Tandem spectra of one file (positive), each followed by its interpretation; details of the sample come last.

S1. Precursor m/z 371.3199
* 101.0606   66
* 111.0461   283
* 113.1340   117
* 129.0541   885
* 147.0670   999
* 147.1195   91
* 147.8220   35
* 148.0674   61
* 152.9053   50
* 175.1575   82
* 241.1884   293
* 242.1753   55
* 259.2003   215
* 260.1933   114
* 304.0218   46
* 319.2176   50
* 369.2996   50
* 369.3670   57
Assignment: [M+H]+ of C22H42O4; best candidate, uncertain: Di(2-ethylhexyl) adipate, CCCCC(CC)COC(=O)CCCCC(=O)OCC(CC)CCCC. Class: Fatty Acyls. This scan alone may not settle the call. Estimated probability 0.55. RT = 8.1 min.
Possible structures for C22H42O4 [M+H]+ (probability): Di(2-ethylhexyl) adipate, CCCCC(CC)COC(=O)CCCCC(=O)OCC(CC)CCCC: 55%; Dioctyl adipate, CCCCCCCCOC(=O)CCCCC(=O)OCCCCCCCC: 8%; something else: 37%

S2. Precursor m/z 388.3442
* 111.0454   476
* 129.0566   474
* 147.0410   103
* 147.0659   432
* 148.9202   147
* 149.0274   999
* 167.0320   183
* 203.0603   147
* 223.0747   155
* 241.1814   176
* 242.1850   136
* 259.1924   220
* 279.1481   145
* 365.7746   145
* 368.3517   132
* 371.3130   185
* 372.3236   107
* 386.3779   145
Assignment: Ion formula C22H46NO4+; adduct and structure open. This scan alone may not settle the call. RT = 8.1 min

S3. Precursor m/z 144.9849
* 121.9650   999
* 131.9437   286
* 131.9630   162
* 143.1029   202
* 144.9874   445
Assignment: Tentative composition C5H2N2NaS+. This scan alone may not settle the call. Much of the strong signal is not assigned to this ion. RT = 8.2 min

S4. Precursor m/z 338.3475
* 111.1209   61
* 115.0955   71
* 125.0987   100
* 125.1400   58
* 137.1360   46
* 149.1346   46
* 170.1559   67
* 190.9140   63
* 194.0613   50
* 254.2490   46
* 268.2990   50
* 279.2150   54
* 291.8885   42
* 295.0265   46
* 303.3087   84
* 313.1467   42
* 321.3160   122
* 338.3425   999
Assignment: Mass differences fit H2O + NH3 to 303.3087. Tentative composition C22H44NO+. This scan alone may not settle the call. RT = 8.3 min

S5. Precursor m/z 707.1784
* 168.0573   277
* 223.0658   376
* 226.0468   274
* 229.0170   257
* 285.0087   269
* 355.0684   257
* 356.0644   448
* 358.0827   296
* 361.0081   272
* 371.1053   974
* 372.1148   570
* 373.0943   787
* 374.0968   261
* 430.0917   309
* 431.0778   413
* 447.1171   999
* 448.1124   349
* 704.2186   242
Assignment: Tentative formulas, best first: C22H35N4O22+ 0.09. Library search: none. RT = 8.3 min

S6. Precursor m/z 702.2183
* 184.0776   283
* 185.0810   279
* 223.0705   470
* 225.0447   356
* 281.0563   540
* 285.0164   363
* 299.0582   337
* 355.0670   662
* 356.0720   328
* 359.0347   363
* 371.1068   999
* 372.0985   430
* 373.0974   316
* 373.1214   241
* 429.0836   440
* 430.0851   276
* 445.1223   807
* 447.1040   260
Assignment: Reads as siloxane background ion. This scan alone may not settle the call. Estimated probability 0.93. RT = 8.3 min

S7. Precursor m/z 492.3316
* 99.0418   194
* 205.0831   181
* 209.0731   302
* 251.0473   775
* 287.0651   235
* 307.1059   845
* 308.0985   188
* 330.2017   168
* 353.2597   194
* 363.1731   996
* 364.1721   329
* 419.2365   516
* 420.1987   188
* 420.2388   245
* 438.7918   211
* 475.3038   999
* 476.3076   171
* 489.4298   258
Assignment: Mass differences fit NH3 to 475.3038. Tentative composition C28H47NO4P+. Another ion of the same compound would help confirm this. Estimated probability 0.70. RT = 8.5 min

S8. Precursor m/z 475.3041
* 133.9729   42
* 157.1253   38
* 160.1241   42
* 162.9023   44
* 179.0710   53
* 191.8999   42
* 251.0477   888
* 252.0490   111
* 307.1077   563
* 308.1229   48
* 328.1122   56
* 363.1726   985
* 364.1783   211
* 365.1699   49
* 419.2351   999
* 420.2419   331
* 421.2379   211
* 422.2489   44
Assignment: Fragments: 419.2351 C24H36O4P+, 363.1726 C20H28O4P+, 307.1077 C16H20O4P+. C28H44O4P+; most likely C28H43O4P as [M+H]+. No structure assigned. Estimated probability 0.86. RT = 8.5 min.
Possible structures for C28H43O4P [M+H]+ (probability): bis(2,4-ditert-butylphenyl) hydrogen phosphate, CC(C)(C)c1ccc(OP(=O)(O)Oc2ccc(C(C)(C)C)cc2C(C)(C)C)c(C(C)(C)C)c1: 30%; bis(2,6-ditert-butylphenyl) hydrogen phosphate, CC(C)(C)c1cccc(C(C)(C)C)c1OP(=O)(O)Oc1c(C(C)(C)C)cccc1C(C)(C)C: 7%; CC(C)(C)CC(C)(C)c1ccc(OP(=O)(O)Oc2ccc(C(C)(C)CC(C)(C)C)cc2)cc1: 4%; bis(3,5-ditert-butylphenyl) hydrogen phosphate, CC(C)(C)c1cc(OP(=O)(O)Oc2cc(C(C)(C)C)cc(C(C)(C)C)c2)cc(C(C)(C)C)c1: 3%; something else: 56%

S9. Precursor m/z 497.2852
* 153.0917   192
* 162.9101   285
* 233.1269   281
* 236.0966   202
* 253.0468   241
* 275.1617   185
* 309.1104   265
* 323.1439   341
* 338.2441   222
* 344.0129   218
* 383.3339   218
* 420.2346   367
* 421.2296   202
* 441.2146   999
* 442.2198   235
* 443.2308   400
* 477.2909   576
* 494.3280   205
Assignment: Tentative composition C28H43NaO4P+. Another ion of the same compound would help confirm this. RT = 8.5 min

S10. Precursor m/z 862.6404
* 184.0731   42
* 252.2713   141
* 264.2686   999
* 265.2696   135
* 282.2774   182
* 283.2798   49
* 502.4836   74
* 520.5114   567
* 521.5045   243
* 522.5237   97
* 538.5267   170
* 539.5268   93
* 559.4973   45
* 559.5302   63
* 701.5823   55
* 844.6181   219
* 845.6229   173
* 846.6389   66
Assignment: Mass differences fit C12H20O10 to 538.5267. C46H88NO13+; most likely C46H87NO13 as [M+H]+. No structure assigned. Class: Sphingolipids. This scan alone may not settle the call. Estimated probability 0.88. RT = 8.6 min

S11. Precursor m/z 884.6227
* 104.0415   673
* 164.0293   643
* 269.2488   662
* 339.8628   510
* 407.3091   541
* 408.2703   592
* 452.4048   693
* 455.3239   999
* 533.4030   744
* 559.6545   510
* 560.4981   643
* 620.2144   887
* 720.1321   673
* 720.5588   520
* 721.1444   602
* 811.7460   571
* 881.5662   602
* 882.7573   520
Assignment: Likely the lipid Hex2Cer 34:1;O2 (C46H87NO13, [M+Na]+). Another ion of the same compound would help confirm this. Estimated probability 0.76. RT = 8.6 min

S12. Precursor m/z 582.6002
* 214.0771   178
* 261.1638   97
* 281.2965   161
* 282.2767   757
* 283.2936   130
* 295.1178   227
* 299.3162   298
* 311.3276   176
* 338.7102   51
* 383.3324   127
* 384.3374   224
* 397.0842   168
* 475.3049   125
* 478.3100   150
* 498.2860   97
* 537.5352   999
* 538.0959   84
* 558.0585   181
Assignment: Tentative composition C36H76N3O2+. This scan alone may not settle the call. RT = 8.6 min

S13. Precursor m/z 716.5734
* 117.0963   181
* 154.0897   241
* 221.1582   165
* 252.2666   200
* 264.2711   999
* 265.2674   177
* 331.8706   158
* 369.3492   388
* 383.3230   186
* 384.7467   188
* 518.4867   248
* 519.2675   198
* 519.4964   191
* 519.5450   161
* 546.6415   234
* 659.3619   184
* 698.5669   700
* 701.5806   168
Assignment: Likely the lipid HexCer 34:1;O3 (C40H77NO9, [M+H]+). Estimated probability 0.76. RT = 8.7 min

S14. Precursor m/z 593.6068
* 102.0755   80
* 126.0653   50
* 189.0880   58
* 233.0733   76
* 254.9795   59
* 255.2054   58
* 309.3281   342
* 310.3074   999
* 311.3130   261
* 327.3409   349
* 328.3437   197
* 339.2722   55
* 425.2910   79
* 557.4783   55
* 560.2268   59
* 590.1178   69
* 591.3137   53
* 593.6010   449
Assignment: Tentative composition C38H77N2O2+. This scan alone may not settle the call. RT = 8.8 min

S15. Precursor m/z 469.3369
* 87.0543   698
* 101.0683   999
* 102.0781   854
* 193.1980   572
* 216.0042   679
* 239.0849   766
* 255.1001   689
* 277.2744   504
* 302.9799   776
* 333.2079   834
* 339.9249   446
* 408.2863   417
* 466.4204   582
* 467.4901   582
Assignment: Tentative composition C28H46NaO4+. Another ion of the same compound would help confirm this. RT = 8.8 min

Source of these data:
Sample origin: Homo sapiens
Mass spectrometer: maXis
Study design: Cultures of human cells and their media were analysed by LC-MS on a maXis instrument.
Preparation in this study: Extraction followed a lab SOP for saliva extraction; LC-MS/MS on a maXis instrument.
Sample metadata: method: maXis; material: cell culture
Study: Human cell cultures
